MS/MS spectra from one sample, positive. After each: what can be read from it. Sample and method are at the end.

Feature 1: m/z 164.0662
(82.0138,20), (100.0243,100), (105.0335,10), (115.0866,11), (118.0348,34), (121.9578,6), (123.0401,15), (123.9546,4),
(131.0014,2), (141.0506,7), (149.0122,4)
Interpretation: Reads as magnesium adduct ion (MgC6H10N3O+). Observed at 5.9 min.

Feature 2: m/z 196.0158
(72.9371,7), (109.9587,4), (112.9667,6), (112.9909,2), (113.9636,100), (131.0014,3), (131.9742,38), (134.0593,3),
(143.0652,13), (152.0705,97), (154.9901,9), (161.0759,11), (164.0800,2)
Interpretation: Reads as iron adduct ion (FeC6H10N3O+). Observed at 5.9 min.

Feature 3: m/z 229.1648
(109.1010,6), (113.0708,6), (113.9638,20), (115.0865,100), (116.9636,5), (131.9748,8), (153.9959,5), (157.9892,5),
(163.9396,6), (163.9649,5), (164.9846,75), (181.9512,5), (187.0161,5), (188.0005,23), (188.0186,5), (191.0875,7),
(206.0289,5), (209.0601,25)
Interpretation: Ion formula C10H21N4O2+; adduct and structure open. A better scan would help confirm this. Observed at 5.9 min.

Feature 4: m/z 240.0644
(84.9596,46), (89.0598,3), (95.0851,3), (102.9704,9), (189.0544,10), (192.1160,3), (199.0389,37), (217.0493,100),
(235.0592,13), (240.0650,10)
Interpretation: Reads as calcium adduct ion (CaC8H14N3O3+). Observed at 6.0 min.

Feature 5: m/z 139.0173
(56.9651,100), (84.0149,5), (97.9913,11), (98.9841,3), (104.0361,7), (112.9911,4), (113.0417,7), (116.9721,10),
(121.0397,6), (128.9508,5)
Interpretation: Reads as calcium adduct ion (CaC4H7N2O+). Observed at 5.9 min.

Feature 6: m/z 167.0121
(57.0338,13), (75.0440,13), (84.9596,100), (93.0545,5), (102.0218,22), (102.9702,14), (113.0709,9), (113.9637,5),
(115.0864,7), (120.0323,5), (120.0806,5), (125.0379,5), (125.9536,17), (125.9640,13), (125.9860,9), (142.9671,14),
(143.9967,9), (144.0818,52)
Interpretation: Reads as calcium adduct ion (CaC5H7N2O2+). Observed at 6.0 min.

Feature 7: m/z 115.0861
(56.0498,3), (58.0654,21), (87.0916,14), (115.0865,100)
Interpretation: Likely formula C5H10N2O ([M+H]+, ion C5H11N2O+). Observed at 6.0 min.
Candidates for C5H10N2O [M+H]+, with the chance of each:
1,3-Dimethyl-2-imidazolidinone, CN1CCN(C)C1=O, p=0.34
1-methylpiperazin-2-one, CN1CCNCC1=O, p=0.07
not listed, p=0.59
Fragment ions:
115.0865: precursor
87.0916: C4H11N2+ loss of CO
58.0654: C3H8N+ loss of C2H3NO
56.0498: C3H6N+ loss of C2H5NO

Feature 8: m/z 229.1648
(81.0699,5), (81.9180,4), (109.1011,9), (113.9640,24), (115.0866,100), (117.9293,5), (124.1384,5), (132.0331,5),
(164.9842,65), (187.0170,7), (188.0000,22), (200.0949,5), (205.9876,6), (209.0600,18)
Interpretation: Ion formula C10H21N4O2+; adduct and structure open. Observed at 6.0 min.

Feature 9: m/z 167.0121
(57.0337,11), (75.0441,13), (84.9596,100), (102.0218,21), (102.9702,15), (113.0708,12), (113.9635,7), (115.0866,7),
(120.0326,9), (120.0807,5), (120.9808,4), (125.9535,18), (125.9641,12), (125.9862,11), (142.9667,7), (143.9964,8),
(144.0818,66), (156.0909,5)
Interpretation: Reads as calcium adduct ion (CaC5H7N2O2+). Observed at 5.9 min.

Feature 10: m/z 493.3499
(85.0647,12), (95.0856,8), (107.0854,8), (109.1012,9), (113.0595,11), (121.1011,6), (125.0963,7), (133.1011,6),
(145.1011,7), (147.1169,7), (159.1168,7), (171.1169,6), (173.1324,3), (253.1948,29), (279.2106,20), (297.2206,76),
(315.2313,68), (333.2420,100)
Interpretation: Likely formula C29H48O6 ([M+H]+, ion C29H49O6+). Observed at 5.8 min.
Fragment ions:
333.2420: C21H33O3+
315.2313: C21H31O2+
253.1948: C19H25+
171.1169: C13H15+
159.1168: C12H15+
147.1169: C11H15+
145.1011: C11H13+
133.1011: C10H13+
125.0963: C8H13O+
121.1011: C9H13+
113.0595: C6H9O2+
109.1012: C8H13+
107.0854: C8H11+
95.0856: C7H11+
85.0647: C5H9O+

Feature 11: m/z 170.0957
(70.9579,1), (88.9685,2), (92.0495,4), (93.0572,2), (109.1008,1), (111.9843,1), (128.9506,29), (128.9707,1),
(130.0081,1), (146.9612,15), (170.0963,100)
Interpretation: Ion formula probably C12H12N+. Observed at 5.8 min.

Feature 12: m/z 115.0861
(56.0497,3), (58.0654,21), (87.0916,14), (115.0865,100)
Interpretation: Tentatively 1,3-Dimethyl-2-imidazolidinone, CN1CCN(C)C1=O (C5H10N2O, [M+H]+). Observed at 5.9 min.
Candidates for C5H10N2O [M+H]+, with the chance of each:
1,3-Dimethyl-2-imidazolidinone, CN1CCN(C)C1=O, p=0.68
1-methylpiperazin-2-one, CN1CCNCC1=O, p=0.07
not listed, p=0.25
Fragment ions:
115.0865: precursor
87.0916: C4H11N2+ loss of CO
58.0654: C3H8N+ loss of C2H3NO
56.0497: C3H6N+ loss of C2H5NO

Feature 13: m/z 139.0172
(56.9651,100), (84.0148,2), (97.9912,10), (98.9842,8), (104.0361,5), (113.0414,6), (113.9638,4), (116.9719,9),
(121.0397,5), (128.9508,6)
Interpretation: Reads as calcium adduct ion (CaC4H7N2O+). Observed at 6.0 min.

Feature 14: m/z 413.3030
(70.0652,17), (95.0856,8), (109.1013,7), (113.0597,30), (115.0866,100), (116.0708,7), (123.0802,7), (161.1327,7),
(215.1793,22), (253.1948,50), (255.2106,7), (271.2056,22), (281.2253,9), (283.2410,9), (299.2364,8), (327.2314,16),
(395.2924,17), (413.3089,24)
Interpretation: Small ions: 161.1327 C12H17+, 123.0802 C8H11O+, 116.0708 C5H10NO2+, 115.0866 C5H11N2O+, 113.0597 C6H9O2+, 109.1013 C8H13+, 95.0856 C7H11+, 70.0652 C4H8N+. Commonly read as 70.0652 (proline immonium), though other structures fit. Observed at 5.9 min.

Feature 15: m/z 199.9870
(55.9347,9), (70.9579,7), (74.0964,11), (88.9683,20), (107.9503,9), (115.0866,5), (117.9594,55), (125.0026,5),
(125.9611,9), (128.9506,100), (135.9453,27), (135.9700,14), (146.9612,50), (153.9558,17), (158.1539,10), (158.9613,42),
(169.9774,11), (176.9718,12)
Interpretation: Likely inorganic or metal-containing ion. Observed at 5.9 min.

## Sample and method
Organism: Capra hircus
Instrument: Q Exactive
Preparation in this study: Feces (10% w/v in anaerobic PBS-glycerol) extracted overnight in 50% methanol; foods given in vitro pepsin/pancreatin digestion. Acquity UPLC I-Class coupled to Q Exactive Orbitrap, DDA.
Method: LC-MS/MS, Q Exactive, DDA
Material: feces
Extract: 50% methanol
Title: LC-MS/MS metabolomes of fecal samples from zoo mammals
